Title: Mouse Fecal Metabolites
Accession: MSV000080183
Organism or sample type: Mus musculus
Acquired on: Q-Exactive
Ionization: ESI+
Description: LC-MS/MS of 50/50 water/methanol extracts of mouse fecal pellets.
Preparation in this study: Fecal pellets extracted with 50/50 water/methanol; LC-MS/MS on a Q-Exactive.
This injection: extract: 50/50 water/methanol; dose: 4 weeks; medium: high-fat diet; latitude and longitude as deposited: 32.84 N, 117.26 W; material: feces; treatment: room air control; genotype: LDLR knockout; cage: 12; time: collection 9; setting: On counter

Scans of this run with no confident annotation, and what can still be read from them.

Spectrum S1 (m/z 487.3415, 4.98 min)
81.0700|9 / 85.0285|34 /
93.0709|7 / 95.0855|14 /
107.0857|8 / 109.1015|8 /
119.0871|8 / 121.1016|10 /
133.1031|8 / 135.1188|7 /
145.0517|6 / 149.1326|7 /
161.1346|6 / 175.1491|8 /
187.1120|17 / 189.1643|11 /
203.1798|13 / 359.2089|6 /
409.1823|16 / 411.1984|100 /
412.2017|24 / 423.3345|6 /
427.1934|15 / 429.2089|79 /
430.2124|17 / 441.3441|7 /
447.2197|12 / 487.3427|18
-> Ion formula probably C30H47O5+. Some main peaks are unassigned, so the spectrum may be mixed.

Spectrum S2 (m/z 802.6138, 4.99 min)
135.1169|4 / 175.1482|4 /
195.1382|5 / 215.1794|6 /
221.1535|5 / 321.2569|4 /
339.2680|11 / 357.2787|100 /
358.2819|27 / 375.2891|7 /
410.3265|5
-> Ion formula probably C48H84NO8+. Another ion of the same compound would help confirm this.
Annotated peaks: 410.3265 C24H44NO4+; 375.2891 C24H39O3+; 357.2787 C24H37O2+; 339.2680 C24H35O+; 321.2569 C24H33+; 221.1535 C14H21O2+; 215.1794 C16H23+; 195.1382 C12H19O2+; 175.1482 C13H19+; 135.1169 C10H15+

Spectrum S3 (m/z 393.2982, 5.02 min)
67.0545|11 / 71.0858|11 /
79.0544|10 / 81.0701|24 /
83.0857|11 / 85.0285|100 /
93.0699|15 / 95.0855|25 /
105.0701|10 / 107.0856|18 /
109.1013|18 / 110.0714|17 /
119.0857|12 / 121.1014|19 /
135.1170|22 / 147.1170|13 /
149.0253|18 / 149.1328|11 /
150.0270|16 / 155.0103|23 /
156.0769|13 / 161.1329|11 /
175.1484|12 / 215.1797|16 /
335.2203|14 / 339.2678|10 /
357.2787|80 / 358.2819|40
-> C24H41O4+; most likely C24H40O4 as [M+H]+. No structure assigned.
Annotated peaks: 357.2787 C24H37O2+ (loss of 2 H2O); 339.2678 C24H35O+ (loss of 3 H2O); 335.2203 C20H31O4+ (loss of C4H10); 215.1797 C16H23+; 175.1484 C13H19+; 161.1329 C12H17+; 149.1328 C11H17+; 147.1170 C11H15+; 135.1170 C10H15+; 121.1014 C9H13+; 119.0857 C9H11+; 109.1013 C8H13+; 107.0856 C8H11+; 105.0701 C8H9+; 95.0855 C7H11+; 93.0699 C7H9+; 85.0285 C4H5O2+; 83.0857 C6H11+; 81.0701 C6H9+; 79.0544 C6H7+; 71.0858 C5H11+; 67.0545 C5H7+
Ranked candidates: Hyodeoxycholic acid, CC(CCC(=O)O)C1CCC2C3CC(O)C4CC(O)CCC4(C)C3CCC12C as [M+H]+, p=0.07; 1beta,3alpha-Dihydroxy-5beta-cholan-24-oic Acid, CC(CCC(=O)O)C1CCC2C3CCC4CC(O)CC(O)C4(C)C3CCC12C as [M+H]+, p=0.06; Deoxycholic acid, CC(CCC(=O)O)C1CCC2C3CCC4CC(O)CCC4(C)C3CC(O)C12C as [M+H]+, p=0.06; CC(CCC(=O)O)C1CCC(C)C2C(O)CC3CC(O)CCC3(C)C2CC(O)C1 as [M+H-H2O]+, p=0.06; CC(CCC(=O)O)C1CCC2C3CCC4CC(O)CCC4(C)C3C(O)CC12C as [M+H]+, p=0.05; none of these, p=0.70

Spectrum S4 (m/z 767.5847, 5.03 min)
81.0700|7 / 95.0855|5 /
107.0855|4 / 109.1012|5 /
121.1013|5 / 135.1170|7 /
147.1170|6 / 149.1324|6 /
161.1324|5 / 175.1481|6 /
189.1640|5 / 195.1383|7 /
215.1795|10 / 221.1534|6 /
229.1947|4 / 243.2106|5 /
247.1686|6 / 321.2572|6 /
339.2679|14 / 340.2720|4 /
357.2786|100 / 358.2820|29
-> Tentatively CC(CCC(=O)OC1CCC2(C)C(CCC3C2CC(O)C2(C)C(C(C)CCC(=O)O)CCC32)C1)C1CCC2C3CCC4CC(O)CCC4(C)C3CC(O)C12C or a related isomer (C48H78O7, [M+H]+).
Annotated peaks: 357.2786 C24H37O2+; 339.2679 C24H35O+; 321.2572 C24H33+; 247.1686 C16H23O2+; 243.2106 C18H27+; 229.1947 C17H25+; 221.1534 C14H21O2+; 215.1795 C16H23+; 195.1383 C12H19O2+; 189.1640 C14H21+; 175.1481 C13H19+; 161.1324 C12H17+; 149.1324 C11H17+; 147.1170 C11H15+; 135.1170 C10H15+; 121.1013 C9H13+; 109.1012 C8H13+; 107.0855 C8H11+; 95.0855 C7H11+; 81.0700 C6H9+

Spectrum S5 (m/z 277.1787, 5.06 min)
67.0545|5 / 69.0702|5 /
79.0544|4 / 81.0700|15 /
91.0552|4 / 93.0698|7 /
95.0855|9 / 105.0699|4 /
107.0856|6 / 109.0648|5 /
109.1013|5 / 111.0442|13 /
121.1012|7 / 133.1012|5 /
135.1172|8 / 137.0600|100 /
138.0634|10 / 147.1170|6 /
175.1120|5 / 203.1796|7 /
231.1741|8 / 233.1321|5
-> Composition C17H25O3+; not identified further. This scan alone may not settle the call.
Annotated peaks: 231.1741 C16H23O+ (loss of CH2O2); 203.1796 C15H23+ (loss of C2H2O3); 175.1120 C12H15O+; 147.1170 C11H15+; 137.0600 C8H9O2+; 135.1172 C10H15+; 133.1012 C10H13+; 121.1012 C9H13+; 111.0442 C6H7O2+; 109.1013 C8H13+; 109.0648 C7H9O+; 107.0856 C8H11+; 105.0699 C8H9+; 95.0855 C7H11+; 93.0698 C7H9+; 91.0552 C7H7+; 81.0700 C6H9+; 79.0544 C6H7+; 69.0702 C5H9+; 67.0545 C5H7+

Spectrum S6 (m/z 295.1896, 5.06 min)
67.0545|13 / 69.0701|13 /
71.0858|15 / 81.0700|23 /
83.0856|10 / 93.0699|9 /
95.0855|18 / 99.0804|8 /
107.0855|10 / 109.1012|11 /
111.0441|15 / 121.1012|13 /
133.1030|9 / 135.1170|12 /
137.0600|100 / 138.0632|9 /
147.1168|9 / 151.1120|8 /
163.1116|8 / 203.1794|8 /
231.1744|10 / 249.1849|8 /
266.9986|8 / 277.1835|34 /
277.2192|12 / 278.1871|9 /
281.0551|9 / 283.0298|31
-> C17H27O4+; most likely C17H26O4 as [M+H]+. No structure assigned.
Annotated peaks: 249.1849 C16H25O2+ (loss of CH2O2); 231.1744 C16H23O+ (loss of CH2O2 + H2O); 203.1794 C15H23+ (loss of C2H4O4); 163.1116 C11H15O+; 151.1120 C10H15O+; 147.1168 C11H15+; 137.0600 C8H9O2+; 135.1170 C10H15+; 121.1012 C9H13+; 111.0441 C6H7O2+; 109.1012 C8H13+; 107.0855 C8H11+; 99.0804 C6H11O+; 95.0855 C7H11+; 93.0699 C7H9+; 83.0856 C6H11+; 81.0700 C6H9+; 71.0858 C5H11+; 69.0701 C5H9+; 67.0545 C5H7+
Ranked candidates for C17H26O4 [M+H]+: 6-Gingerol, CCCCCC(O)CC(=O)CCc1ccc(O)c(OC)c1, p=0.30; 10-(4-hydroxy-3-methoxyphenyl)decanoic acid, COc1cc(CCCCCCCCCC(=O)O)ccc1O, p=0.10; Nordihydrocapsiate, COc1cc(COC(=O)CCCCCC(C)C)ccc1O, p=0.03; 3-hydroxy-1-(4-hydroxy-3-methoxyphenyl)decan-2-one, CCCCCCCC(O)C(=O)Cc1ccc(O)c(OC)c1, p=0.03; none of these, p=0.54

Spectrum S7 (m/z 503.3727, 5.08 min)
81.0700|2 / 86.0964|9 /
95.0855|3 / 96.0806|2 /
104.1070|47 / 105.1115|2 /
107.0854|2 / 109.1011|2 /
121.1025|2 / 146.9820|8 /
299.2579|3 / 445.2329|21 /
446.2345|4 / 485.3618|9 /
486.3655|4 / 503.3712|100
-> Precursor loses H2O to 485.3618. Fragments with one fitting formula: 104.1070 C5H14NO+, 95.0855 C7H11+, 86.0964 C5H12N+. Commonly read as 104.1070 (choline), 86.0964 (leucine or isoleucine immonium), though other structures fit.

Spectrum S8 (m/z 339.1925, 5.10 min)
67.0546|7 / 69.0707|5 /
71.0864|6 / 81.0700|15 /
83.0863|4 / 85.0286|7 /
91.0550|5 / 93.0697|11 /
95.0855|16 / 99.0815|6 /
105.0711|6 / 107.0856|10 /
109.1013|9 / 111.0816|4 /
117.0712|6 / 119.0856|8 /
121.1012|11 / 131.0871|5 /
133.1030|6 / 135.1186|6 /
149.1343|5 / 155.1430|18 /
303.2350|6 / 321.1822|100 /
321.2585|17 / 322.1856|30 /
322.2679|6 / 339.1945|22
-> [M+Na]+ of C20H28O3; best candidate, uncertain: CC(C)(O)c1ccc2c(c1)CCC1C(C)(C(=O)O)CCCC21C.
Annotated peaks: 339.1945 C20H28NaO3+ precursor; 321.1822 C20H26NaO2+ (loss of H2O); 155.1430 C10H19O+; 121.1012 C9H13+; 119.0856 C9H11+; 111.0816 C7H11O+; 109.1013 C8H13+; 107.0856 C8H11+; 105.0711 C8H9+; 99.0815 C6H11O+; 95.0855 C7H11+; 93.0697 C7H9+; 91.0550 C7H7+; 85.0286 C4H5O2+; 83.0863 C6H11+; 81.0700 C6H9+; 71.0864 C5H11+; 69.0707 C5H9+; 67.0546 C5H7+
Ranked candidates for C20H28O3 [M+Na]+: CC(C)(O)c1ccc2c(c1)CCC1C(C)(C(=O)O)CCCC21C, p=0.53; CC(C)c1ccc2c(c1)C(O)CC1C(C)(C(=O)O)CCCC21C, p=0.10; CC(C)c1ccc2c(c1)CCC1C(C)(C(=O)O)CC(O)CC21C, p=0.03; none of these, p=0.34

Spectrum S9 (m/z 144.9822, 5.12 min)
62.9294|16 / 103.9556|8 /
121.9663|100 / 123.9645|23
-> Likely inorganic or metal-containing ion.

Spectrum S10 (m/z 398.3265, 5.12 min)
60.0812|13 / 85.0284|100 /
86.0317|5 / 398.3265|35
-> Ion formula probably C23H44NO4+.
Annotated peaks: 398.3265 C23H44NO4+ precursor; 85.0284 C4H5O2+; 60.0812 C3H10N+

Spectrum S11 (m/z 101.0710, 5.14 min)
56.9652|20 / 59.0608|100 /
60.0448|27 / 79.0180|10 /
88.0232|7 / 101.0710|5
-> C4H9N2O+; most likely C4H8N2O as [M+H]+. No structure assigned.
Annotated peaks: 101.0710 C4H9N2O+ precursor; 60.0448 C2H6NO+ (loss of C2H3N); 59.0608 C2H7N2+ (loss of C2H2O)
Ranked candidates for C4H8N2O [M+H]+: N-(1-aminoethenyl)acetamide, C=C(N)NC(C)=O, p=0.19; N-(methyliminomethyl)acetamide, CN=CNC(C)=O, p=0.07; none of these, p=0.74

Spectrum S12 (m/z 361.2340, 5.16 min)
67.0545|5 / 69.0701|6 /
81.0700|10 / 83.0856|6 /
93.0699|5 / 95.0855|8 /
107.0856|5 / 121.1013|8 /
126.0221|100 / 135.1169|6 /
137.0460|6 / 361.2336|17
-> Ion formula probably C20H34NaO4+. This scan alone may not settle the call. Some main peaks are unassigned, so the spectrum may be mixed.

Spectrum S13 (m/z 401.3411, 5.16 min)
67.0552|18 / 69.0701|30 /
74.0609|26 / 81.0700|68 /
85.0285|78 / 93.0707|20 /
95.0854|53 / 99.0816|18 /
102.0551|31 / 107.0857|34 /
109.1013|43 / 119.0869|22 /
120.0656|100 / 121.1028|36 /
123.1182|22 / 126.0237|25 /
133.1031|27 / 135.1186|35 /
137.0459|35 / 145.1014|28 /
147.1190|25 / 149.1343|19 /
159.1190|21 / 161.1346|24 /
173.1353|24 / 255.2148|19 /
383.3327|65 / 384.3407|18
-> Composition C27H45O2+; not identified further. This scan alone may not settle the call.

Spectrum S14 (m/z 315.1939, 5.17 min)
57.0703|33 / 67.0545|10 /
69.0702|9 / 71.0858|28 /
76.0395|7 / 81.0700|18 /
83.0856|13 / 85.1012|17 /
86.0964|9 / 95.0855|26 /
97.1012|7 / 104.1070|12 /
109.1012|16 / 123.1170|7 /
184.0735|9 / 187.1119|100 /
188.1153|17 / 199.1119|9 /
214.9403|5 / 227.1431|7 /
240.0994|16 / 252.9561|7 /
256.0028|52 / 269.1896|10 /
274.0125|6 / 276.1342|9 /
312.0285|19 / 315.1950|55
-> [M+H]+ of C20H26O3; best candidate, uncertain: CC(C)c1ccc2c(c1)C(=O)CC1C(C)(C(=O)O)CCCC21C. Class: Prenol lipids.
Annotated peaks: 315.1950 C20H27O3+ precursor; 269.1896 C19H25O+ (loss of CH2O2); 227.1431 C16H19O+ (loss of C4H8O2); 199.1119 C14H15O+; 187.1119 C13H15O+; 123.1170 C9H15+; 109.1012 C8H13+; 97.1012 C7H13+; 95.0855 C7H11+; 85.1012 C6H13+; 83.0856 C6H11+; 81.0700 C6H9+; 71.0858 C5H11+; 69.0702 C5H9+; 67.0545 C5H7+; 57.0703 C4H9+
Ranked candidates for C20H26O3 [M+H]+: CC(C)c1ccc2c(c1)C(=O)CC1C(C)(C(=O)O)CCCC21C, p=0.52; CC(C)c1ccc2c(c1)C(=O)CC1C(C)(OC=O)CCCC21C, p=0.08; CC(C)c1ccc2c(c1)C(=O)CC1(C)C(C(=O)O)CCCC21C, p=0.05; none of these, p=0.35

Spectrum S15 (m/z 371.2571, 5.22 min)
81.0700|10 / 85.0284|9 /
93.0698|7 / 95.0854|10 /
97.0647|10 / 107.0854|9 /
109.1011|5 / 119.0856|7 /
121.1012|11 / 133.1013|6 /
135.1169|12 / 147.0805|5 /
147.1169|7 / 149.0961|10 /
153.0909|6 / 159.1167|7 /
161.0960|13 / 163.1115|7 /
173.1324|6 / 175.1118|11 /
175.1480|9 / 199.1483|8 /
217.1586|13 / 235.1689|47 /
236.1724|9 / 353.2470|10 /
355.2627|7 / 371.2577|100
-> Likely 3-oxochola-4,6-dien-24-oate, CC(CCC(=O)O)C1CCC2C3C=CC4=CC(=O)CCC4(C)C3CCC12C (C24H34O3, [M+H]+).
Annotated peaks: 371.2577 C24H35O3+ precursor; 353.2470 C24H33O2+ (loss of H2O); 235.1689 C15H23O2+; 217.1586 C15H21O+; 199.1483 C15H19+; 175.1480 C13H19+; 175.1118 C12H15O+; 173.1324 C13H17+; 163.1115 C11H15O+; 161.0960 C11H13O+; 159.1167 C12H15+; 153.0909 C9H13O2+; 149.0961 C10H13O+; 147.1169 C11H15+; 147.0805 C10H11O+; 135.1169 C10H15+; 133.1013 C10H13+; 121.1012 C9H13+; 119.0856 C9H11+; 109.1011 C8H13+; 107.0854 C8H11+; 97.0647 C6H9O+; 95.0854 C7H11+; 93.0698 C7H9+; 85.0284 C4H5O2+; 81.0700 C6H9+
Ranked candidates for C24H34O3 [M+H]+: 3-oxochola-4,6-dien-24-oate, CC(CCC(=O)O)C1CCC2C3C=CC4=CC(=O)CCC4(C)C3CCC12C, p=0.86; C=CCC1CC2=CC(=O)CCC2(C)C2CCC3(C)C(CC(=O)O)CCC3C12, p=0.03; none of these, p=0.11

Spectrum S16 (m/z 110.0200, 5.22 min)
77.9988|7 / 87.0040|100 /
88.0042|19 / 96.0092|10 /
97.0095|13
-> Likely magnesium adduct ion: MgC2H4N3O+. This scan alone may not settle the call.

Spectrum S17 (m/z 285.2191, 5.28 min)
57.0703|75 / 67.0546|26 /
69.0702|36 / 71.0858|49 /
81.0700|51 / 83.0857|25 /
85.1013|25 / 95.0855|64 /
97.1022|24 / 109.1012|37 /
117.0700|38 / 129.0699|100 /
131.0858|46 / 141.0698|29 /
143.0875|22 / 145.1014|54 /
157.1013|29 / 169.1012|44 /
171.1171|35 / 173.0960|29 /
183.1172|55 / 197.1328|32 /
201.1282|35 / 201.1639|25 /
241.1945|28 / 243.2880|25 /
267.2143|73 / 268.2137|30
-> Fragments with one fitting formula: 169.1012 C13H13+, 141.0698 C11H9+, 129.0699 C10H9+, 109.1012 C8H13+, 97.1022 C7H13+, 95.0855 C7H11+, 85.1013 C6H13+, 83.0857 C6H11+, 81.0700 C6H9+, 71.0858 C5H11+, 69.0702 C5H9+, 67.0546 C5H7+, 57.0703 C4H9+.

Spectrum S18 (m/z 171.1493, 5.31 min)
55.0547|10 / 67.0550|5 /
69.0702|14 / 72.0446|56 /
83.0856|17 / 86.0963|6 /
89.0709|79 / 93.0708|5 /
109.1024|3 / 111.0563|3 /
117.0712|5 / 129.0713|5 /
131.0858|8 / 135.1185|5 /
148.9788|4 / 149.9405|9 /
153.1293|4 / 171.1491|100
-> [M+H]+ of C9H18N2O; best candidate, uncertain: 3-Cyclohexyl-1,1-dimethylurea, CN(C)C(=O)NC1CCCCC1.
Annotated peaks: 171.1491 C9H19N2O+ precursor; 109.1024 C8H13+ (loss of CH6N2O); 93.0708 C7H9+ (loss of C2H10N2O); 89.0709 C3H9N2O+ (loss of C6H10); 86.0963 C5H12N+ (loss of C4H7NO); 83.0856 C6H11+ (loss of C3H8N2O); 72.0446 C3H6NO+ (loss of C6H13N); 69.0702 C5H9+; 67.0550 C5H7+; 55.0547 C4H7+
Ranked candidates for C9H18N2O [M+H]+: 3-Cyclohexyl-1,1-dimethylurea, CN(C)C(=O)NC1CCCCC1, p=0.59; none of these, p=0.41

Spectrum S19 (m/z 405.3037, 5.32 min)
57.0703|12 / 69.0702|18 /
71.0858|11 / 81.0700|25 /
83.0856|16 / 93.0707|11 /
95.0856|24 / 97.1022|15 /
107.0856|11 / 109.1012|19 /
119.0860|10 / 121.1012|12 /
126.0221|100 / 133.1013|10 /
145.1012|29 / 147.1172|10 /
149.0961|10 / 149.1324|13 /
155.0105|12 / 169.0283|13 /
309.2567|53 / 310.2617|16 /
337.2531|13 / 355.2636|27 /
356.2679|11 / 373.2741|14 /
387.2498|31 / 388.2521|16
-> Composition C25H41O4+; not identified further.
Annotated peaks: 373.2741 C24H37O3+ (loss of CH4O); 355.2636 C24H35O2+ (loss of CH6O2); 337.2531 C24H33O+ (loss of CH8O3); 309.2567 C23H33+ (loss of C2H8O4); 149.1324 C11H17+; 149.0961 C10H13O+; 147.1172 C11H15+; 145.1012 C11H13+; 133.1013 C10H13+; 121.1012 C9H13+; 119.0860 C9H11+; 109.1012 C8H13+; 107.0856 C8H11+; 97.1022 C7H13+; 95.0856 C7H11+; 93.0707 C7H9+; 83.0856 C6H11+; 81.0700 C6H9+; 71.0858 C5H11+; 69.0702 C5H9+; 57.0703 C4H9+
